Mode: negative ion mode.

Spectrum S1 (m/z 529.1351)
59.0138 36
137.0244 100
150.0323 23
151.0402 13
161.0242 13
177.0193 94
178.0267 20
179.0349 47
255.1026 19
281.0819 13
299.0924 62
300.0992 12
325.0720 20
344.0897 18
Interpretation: Best ion formula, uncertain: C26H25O12-. Confidence 0.82. Collision energy 27.5.
Fragment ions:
325.0720 = C18H13O6-
299.0924 = C17H15O5-
281.0819 = C17H13O4-
255.1026 = C16H15O3-
179.0349 = C9H7O4-
178.0267 = C9H6O4-•
177.0193 = C9H5O4-
161.0242 = C9H5O3-
151.0402 = C8H7O3-
150.0323 = C8H6O3-•
137.0244 = C7H5O3-
59.0138 = C2H3O2-

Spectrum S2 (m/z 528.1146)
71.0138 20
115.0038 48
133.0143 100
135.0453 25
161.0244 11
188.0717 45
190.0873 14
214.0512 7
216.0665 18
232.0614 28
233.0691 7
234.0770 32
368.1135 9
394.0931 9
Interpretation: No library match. Formula: undetermined. By mass alone: 115.0038 C4H3O4-, 71.0138 C3H3O2-. Collision energy 27.5.

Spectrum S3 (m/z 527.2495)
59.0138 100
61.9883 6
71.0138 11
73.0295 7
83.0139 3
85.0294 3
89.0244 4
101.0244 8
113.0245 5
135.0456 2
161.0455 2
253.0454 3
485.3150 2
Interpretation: Likely formula C26H40O11 ([M-H]-, ion C26H39O11-). Confidence 0.86. Collision energy 27.5.
Fragment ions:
113.0245 = C5H5O3-
101.0244 = C4H5O3-
89.0244 = C3H5O3-
73.0295 = C3H5O2-
71.0138 = C3H3O2-
59.0138 = C2H3O2-

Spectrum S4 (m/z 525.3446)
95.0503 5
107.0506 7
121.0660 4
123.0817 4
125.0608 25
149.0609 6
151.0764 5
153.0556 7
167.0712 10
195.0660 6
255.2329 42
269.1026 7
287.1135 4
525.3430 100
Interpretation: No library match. Formula: undetermined. By mass alone: 153.0556 C8H9O3-, 125.0608 C7H9O2-, 123.0817 C8H11O-, 121.0660 C8H9O-, 107.0506 C7H7O-, 95.0503 C6H7O-. Collision energy 27.5.

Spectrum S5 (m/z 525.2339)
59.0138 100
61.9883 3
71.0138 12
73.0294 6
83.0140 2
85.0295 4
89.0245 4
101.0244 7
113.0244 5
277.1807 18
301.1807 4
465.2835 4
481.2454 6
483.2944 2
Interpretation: Best ion formula, uncertain: C26H37O11-. Confidence 0.58. Collision energy 27.5.
Fragment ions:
481.2454 = C25H37O9- (CO2 lost)
301.1807 = C19H25O3-
277.1807 = C17H25O3-
113.0244 = C5H5O3-
101.0244 = C4H5O3-
89.0245 = C3H5O3-
73.0294 = C3H5O2-
71.0138 = C3H3O2-
59.0138 = C2H3O2-

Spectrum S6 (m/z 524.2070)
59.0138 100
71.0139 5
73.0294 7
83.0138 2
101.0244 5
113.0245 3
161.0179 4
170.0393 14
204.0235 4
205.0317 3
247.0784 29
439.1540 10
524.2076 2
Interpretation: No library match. Formula: undetermined. By mass alone: 101.0244 C4H5O3-, 73.0294 C3H5O2-, 59.0138 C2H3O2-. Collision energy 27.5.

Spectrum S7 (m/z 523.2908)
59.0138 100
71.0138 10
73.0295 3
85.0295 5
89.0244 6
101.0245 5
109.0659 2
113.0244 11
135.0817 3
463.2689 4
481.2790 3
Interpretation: Best ion formula, uncertain: C28H43O9-. Confidence 0.66. Collision energy 27.5.
Structure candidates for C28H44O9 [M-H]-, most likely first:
0.08 Xylongoic acid C, CC(=O)OCC1OC(OCCC2(C)CCC3C(=CCC4C(C)(C(=O)O)CCCC34C)C2)C(O)C(O)C1O
0.07 CC(=O)OC1C(OCCC2(C)CCC3C(=CCC4C(C)(C(=O)O)CCCC34C)C2)OC(CO)C(O)C1O (in silico)
0.03 C=CC(C)(CCC1C(=C)CCC2C(C)(C(=O)O)CCCC12C)OC1OC(CO)C(O)C(O)C1OC(C)=O (in silico)
0.82 none of these
Fragment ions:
113.0244 = C5H5O3-
101.0245 = C4H5O3-
89.0244 = C3H5O3-
85.0295 = C4H5O2-
71.0138 = C3H3O2-
59.0138 = C2H3O2-

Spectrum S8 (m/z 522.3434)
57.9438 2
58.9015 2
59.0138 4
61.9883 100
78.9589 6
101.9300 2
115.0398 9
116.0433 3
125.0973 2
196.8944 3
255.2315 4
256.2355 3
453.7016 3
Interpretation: Best ion formula, uncertain: C29H48NO7-. Confidence 0.80. Collision energy 27.5.
Fragment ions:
115.0398 = C5H7O3-

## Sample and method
Study organism: Adiantum capillus-veneris
MS platform: Q Exactive
Data set: Reference metabolome of Adiantum capillus-veneris, several tissues, redundant spectra removed
